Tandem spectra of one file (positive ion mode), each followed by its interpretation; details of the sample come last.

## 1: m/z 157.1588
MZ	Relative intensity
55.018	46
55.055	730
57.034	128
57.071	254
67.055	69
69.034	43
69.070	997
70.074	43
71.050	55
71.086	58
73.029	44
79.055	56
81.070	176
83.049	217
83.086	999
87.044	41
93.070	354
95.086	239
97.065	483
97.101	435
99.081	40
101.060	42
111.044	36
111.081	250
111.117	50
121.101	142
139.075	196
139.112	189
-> C10H21O+; most likely C10H20O as [M+H]+. No structure assigned. Estimated probability 1.00. Elutes at 5 s.
Peak assignments: 55.055 C4H7+ loss of C6H14O | 57.034 C3H5O+ loss of C7H16 | 57.071 C4H9+ loss of C6H12O | 67.055 C5H7+ loss of C5H14O | 69.070 C5H9+ loss of C5H12O | 71.050 C4H7O+ loss of C6H14 | 71.086 C5H11+ loss of C5H10O | 81.070 C6H9+ loss of C4H12O | 83.086 C6H11+ loss of C4H10O | 95.086 C7H11+ loss of C3H10O | 97.101 C7H13+ loss of C3H8O | 99.081 C6H11O+ loss of C4H10 | 111.117 C8H15+ loss of C2H6O

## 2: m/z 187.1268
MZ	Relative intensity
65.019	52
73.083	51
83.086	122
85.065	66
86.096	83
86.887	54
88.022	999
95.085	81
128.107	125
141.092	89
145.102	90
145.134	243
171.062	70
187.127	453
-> Tentatively 3-cyclohexyl-1,1-dimethylthiourea, CN(C)C(=S)NC1CCCCC1 (C9H18N2S, [M+H]+). Estimated probability 0.60. Elutes at 8 s.
Ranked candidates for C9H18N2S [M+H]+: 60% 3-cyclohexyl-1,1-dimethylthiourea, CN(C)C(=S)NC1CCCCC1 | 40% other
Peak assignments: 83.086 C6H11+ loss of C3H8N2S | 86.096 C5H12N+ loss of C4H7NS | 88.022 C3H6NS+ loss of C6H13N | 95.085 C7H11+ loss of C2H8N2S | 187.127 C9H19N2S+ (precursor)

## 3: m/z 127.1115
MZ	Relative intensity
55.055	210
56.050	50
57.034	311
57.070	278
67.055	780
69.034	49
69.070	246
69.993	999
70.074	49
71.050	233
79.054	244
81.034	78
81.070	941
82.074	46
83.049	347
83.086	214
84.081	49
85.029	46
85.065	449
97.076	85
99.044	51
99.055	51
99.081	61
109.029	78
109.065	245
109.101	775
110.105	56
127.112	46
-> C8H15O+; most likely C8H14O as [M+H]+. No structure assigned. Estimated probability 0.85. Elutes at 9 s.
Ranked candidates for C8H14O [M+H]+: 10% Oct-1-en-3-one, C=CC(=O)CCCCC | 90% other
Peak assignments: 55.055 C4H7+ loss of C4H8O | 57.034 C3H5O+ loss of C5H10 | 57.070 C4H9+ loss of C4H6O | 67.055 C5H7+ loss of C3H8O | 69.034 C4H5O+ loss of C4H10 | 69.070 C5H9+ loss of C3H6O | 71.050 C4H7O+ loss of C4H8 | 79.054 C6H7+ loss of C2H8O | 81.070 C6H9+ loss of C2H6O | 83.049 C5H7O+ loss of C3H8 | 83.086 C6H11+ loss of C2H4O | 85.065 C5H9O+ loss of C3H6 | 99.081 C6H11O+ loss of C2H4 | 109.101 C8H13+ loss of H2O | 127.112 C8H15O+ (precursor)

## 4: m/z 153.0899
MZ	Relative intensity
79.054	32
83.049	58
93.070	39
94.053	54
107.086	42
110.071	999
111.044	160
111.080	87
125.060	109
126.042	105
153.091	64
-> C9H13O2+; most likely C9H12O2 as [M+H]+. No structure assigned. Elutes at 15 s.

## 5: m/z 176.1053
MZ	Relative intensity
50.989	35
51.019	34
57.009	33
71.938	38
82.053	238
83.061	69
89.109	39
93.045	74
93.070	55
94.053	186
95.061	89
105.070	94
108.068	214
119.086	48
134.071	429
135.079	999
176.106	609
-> Tentative composition C9H15NNaO+. Another ion of the same compound would help confirm this. Elutes at 17 s.

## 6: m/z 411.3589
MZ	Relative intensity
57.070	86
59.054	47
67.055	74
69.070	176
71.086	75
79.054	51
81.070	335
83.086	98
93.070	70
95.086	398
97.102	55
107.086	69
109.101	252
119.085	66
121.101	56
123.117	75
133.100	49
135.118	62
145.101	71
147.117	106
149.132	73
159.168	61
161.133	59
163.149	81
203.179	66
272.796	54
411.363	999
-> Small ions: 163.149 C12H19+, 161.133 C12H17+, 149.132 C11H17+, 147.117 C11H15+, 145.101 C11H13+, 135.118 C10H15+, 123.117 C9H15+, 119.085 C9H11+, 109.101 C8H13+, 107.086 C8H11+, 97.102 C7H13+, 95.086 C7H11+, 93.070 C7H9+, 83.086 C6H11+, 81.070 C6H9+, 79.054 C6H7+, 71.086 C5H11+, 69.070 C5H9+, 67.055 C5H7+, 57.070 C4H9+. Elutes at 18 s.

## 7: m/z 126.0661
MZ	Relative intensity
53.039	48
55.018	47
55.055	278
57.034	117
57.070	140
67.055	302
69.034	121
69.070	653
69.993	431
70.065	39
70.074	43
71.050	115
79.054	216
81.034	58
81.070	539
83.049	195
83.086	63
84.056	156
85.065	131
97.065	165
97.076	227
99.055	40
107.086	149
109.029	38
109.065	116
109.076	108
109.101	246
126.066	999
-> The ion is C5H8N3O+. This scan alone may not settle the call. Elutes at 18 s.

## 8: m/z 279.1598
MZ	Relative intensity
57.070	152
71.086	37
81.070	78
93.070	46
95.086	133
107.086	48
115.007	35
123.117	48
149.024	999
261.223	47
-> C16H23O4+; most likely C16H22O4 as [M+H]+. No structure assigned. Class: Benzene and substituted derivatives. Estimated probability 0.95. Elutes at 20 s.
Ranked candidates for C16H22O4 [M+H]+: 30% Dibutyl phthalate, CCCCOC(=O)c1ccccc1C(=O)OCCCC | 7% Diisobutyl phthalate, CC(C)COC(=O)c1ccccc1C(=O)OCC(C)C | 5% MEHP, CCCCC(CC)COC(=O)c1ccccc1C(=O)O | 58% other
Peak assignments: 57.070 C4H9+ | 81.070 C6H9+ loss of C10H14O4 | 93.070 C7H9+ loss of C9H14O4 | 95.086 C7H11+ loss of C9H12O4 | 107.086 C8H11+ loss of C8H12O4 | 123.117 C9H15+ loss of C7H8O4 | 149.024 C8H5O3+ loss of C8H18O

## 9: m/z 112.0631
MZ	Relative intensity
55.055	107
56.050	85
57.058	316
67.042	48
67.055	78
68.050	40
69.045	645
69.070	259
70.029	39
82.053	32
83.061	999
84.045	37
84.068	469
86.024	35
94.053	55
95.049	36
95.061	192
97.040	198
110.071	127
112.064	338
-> Neutral losses: CO to 84.068. Small ions: 97.040 C4H5N2O+, 95.061 C5H7N2+, 83.061 C4H7N2+, 69.045 C3H5N2+, 67.055 C5H7+, 56.050 C3H6N+, 55.055 C4H7+. Elutes at 20 s.

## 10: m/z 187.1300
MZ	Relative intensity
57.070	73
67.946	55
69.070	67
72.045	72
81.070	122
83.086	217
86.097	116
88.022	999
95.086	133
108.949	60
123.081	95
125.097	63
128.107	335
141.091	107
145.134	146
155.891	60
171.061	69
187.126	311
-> Likely inorganic or metal-containing ion. This scan alone may not settle the call. Estimated probability 0.78. Elutes at 22 s.

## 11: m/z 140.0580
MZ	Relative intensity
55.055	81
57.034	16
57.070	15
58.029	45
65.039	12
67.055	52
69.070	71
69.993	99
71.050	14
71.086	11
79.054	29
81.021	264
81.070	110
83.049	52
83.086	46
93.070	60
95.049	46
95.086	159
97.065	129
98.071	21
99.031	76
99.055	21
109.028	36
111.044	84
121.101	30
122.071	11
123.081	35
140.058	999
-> Small ions: 111.044 C6H7O2+, 99.055 C4H7N2O+, 95.049 C6H7O+, 83.049 C5H7O+, 79.054 C6H7+, 71.050 C4H7O+, 67.055 C5H7+. Elutes at 25 s.

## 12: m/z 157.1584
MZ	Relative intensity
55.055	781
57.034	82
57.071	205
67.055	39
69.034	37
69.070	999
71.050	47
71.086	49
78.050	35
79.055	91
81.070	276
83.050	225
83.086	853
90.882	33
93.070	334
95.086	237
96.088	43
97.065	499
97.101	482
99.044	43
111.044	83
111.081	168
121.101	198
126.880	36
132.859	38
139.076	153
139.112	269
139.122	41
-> C10H21O+; most likely C10H20O as [M+H]+. No structure assigned. Estimated probability 1.00. Elutes at 28 s.
Peak assignments: 55.055 C4H7+ loss of C6H14O | 57.034 C3H5O+ loss of C7H16 | 57.071 C4H9+ loss of C6H12O | 69.070 C5H9+ loss of C5H12O | 71.050 C4H7O+ loss of C6H14 | 71.086 C5H11+ loss of C5H10O | 81.070 C6H9+ loss of C4H12O | 83.086 C6H11+ loss of C4H10O | 95.086 C7H11+ loss of C3H10O | 97.101 C7H13+ loss of C3H8O

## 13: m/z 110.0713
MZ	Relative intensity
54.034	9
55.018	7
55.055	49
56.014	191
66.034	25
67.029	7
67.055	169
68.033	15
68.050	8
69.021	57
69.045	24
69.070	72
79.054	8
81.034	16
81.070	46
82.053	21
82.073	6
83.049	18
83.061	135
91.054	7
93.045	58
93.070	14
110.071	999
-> C5H8N3+; most likely C5H7N3 as [M+H]+. No structure assigned. Elutes at 31 s.

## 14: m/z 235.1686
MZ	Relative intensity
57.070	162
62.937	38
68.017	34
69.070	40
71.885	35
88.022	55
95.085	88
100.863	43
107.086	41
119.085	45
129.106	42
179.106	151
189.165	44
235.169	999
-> C15H23O2+; most likely C15H22O2 as [M+H]+. No structure assigned. Estimated probability 0.79. Elutes at 31 s.
Ranked candidates for C15H22O2 [M+H]+: 18% 3,5-Ditert-butyl-4-hydroxybenzaldehyde, CC(C)(C)c1cc(C=O)cc(C(C)(C)C)c1O | 5% 3,5-Di-tert-butylsalicylaldehyde, CC(C)(C)c1cc(C=O)c(O)c(C(C)(C)C)c1 | 77% other
Peak assignments: 57.070 C4H9+ loss of C11H14O2 | 69.070 C5H9+ loss of C10H14O2 | 95.085 C7H11+ loss of C8H12O2 | 107.086 C8H11+ loss of C7H12O2 | 119.085 C9H11+ loss of C6H12O2 | 179.106 C11H15O2+ loss of C4H8 | 235.169 C15H23O2+ (precursor)

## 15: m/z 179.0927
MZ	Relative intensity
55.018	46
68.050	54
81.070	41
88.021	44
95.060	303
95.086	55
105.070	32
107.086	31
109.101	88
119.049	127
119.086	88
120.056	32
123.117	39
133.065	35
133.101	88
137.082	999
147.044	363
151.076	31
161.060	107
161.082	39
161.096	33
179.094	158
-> C8H11N4O+; most likely C8H10N4O as [M+H]+. No structure assigned. This scan alone may not settle the call. Estimated probability 0.76. Elutes at 31 s.
Peak assignments: 55.018 C3H3O+ loss of C5H8N4 | 68.050 C4H6N+ loss of C4H5N3O | 81.070 C6H9+ loss of C2H2N4O | 95.060 C5H7N2+ loss of C3H4N2O | 137.082 C6H9N4+ loss of C2H2O | 179.094 C8H11N4O+ (precursor)

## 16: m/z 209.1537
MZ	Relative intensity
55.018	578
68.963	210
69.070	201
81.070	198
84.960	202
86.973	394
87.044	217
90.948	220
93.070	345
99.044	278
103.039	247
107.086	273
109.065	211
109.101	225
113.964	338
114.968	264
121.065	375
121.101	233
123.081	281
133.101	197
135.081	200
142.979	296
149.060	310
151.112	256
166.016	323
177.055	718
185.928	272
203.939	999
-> C13H21O2+; most likely C13H20O2 as [M+H]+. No structure assigned. Much of the strong signal is not assigned to this ion. Elutes at 32 s.

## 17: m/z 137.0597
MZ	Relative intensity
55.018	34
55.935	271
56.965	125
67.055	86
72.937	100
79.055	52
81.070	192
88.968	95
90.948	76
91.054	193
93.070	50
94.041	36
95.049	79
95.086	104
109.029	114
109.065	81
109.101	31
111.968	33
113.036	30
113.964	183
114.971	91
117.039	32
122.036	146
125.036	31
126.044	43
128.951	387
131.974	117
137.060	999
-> C8H9O2+; most likely C8H8O2 as [M+H]+. No structure assigned. Elutes at 32 s.

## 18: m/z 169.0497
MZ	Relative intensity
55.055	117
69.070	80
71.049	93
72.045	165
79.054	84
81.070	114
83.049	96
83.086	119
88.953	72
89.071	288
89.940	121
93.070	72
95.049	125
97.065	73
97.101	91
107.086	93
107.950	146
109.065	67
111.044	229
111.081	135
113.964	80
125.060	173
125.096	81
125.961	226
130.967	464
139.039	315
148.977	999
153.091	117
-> C8H9O4+; most likely C8H8O4 as [M+H]+. No structure assigned. Much of the strong signal is not assigned to this ion. Elutes at 33 s.

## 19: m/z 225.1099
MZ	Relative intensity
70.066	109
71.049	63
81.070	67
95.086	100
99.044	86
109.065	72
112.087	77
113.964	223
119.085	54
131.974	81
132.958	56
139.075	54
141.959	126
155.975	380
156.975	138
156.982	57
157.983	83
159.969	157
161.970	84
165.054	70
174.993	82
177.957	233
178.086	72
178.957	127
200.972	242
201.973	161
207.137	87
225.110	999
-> Small ions: 119.085 C9H11+, 112.087 C5H10N3+, 95.086 C7H11+, 81.070 C6H9+, 71.049 C4H7O+, 70.066 C4H8N+. Elutes at 33 s.

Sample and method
Organism: Homo sapiens
Instrument: Q Exactive
Run details: extract: ethanol-water (9:1); clinical group: healthy; material: arm skin; method: C18 positive ESI, Q Exactive
Project: Amerindians UrbanizationGradient
